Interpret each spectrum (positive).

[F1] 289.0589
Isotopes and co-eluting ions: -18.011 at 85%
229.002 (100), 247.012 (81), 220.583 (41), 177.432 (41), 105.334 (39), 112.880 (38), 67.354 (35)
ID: Ion formula probably C11H14ClN2O5+. A better scan would help confirm this. Much of the strong signal is not assigned to this ion. RT 90 s.

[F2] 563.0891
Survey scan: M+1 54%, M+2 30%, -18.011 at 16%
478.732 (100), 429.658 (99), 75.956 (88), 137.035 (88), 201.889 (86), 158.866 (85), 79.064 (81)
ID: Likely inorganic or metal-containing ion. RT 105 s.

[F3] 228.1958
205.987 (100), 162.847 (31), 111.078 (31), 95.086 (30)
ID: The ion is C13H26NO2+. Much of the strong signal is not assigned to this ion. The spectrum may be mixed. RT 230 s.

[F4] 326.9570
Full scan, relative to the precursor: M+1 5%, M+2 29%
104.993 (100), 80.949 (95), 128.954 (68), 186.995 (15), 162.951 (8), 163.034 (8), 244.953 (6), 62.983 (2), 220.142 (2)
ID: Reads as salt cluster ion (C6H9O6ClNa5+). RT 20 s.

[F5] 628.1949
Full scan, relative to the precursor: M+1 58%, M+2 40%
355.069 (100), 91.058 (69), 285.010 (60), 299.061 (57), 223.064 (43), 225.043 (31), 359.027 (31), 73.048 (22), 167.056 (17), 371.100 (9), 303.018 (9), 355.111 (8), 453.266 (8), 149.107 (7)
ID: Likely siloxane background ion. RT 295 s.

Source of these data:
Source: Homo sapiens
Mass spectrometer: Thermo Scientific Q Exactive Orbitrap
Material: cerebrospinal fluid
Clinical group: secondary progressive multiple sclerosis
Time: 1 month after transplantation
Method: lipidomics positive mode
Treatment: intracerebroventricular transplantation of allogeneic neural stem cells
This injection: time group: FU1
Study: Intracerebroventricular Transplantation of Foetal Allogeneic Neural Stem Cells in Patients with Secondary Progressive Multiple Sclerosis (hNSC-SPMS): a phase I dose-escalation clinical trial - Metabolomics Analysis of Human CSF
